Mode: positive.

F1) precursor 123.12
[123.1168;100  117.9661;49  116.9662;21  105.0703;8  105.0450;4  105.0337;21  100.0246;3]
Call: No formula scored well. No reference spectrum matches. Eluted at 1.5 min.

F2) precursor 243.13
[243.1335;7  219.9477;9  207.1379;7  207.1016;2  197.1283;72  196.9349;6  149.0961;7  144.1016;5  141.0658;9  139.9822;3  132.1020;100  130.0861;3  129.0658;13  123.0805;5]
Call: Fragments with one fitting formula: 144.1016 C7H14NO2+, 132.1020 C6H14NO2+. No formula scored well. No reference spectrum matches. Eluted at 1.5 min.

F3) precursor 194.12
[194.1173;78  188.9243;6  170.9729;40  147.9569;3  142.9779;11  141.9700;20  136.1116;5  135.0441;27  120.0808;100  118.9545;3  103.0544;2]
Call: No formula scored well. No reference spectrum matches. Eluted at 1.6 min.

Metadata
The study covers: Homo sapiens, Felis catus
Mass spectrometer: qExactive
Preparation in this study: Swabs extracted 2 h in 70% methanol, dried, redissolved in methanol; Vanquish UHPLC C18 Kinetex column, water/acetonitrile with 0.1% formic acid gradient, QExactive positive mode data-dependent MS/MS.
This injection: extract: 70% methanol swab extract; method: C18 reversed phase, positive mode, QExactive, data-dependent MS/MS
Data set: Fermentation Festival Samples GNPS
Keywords: Fermentation
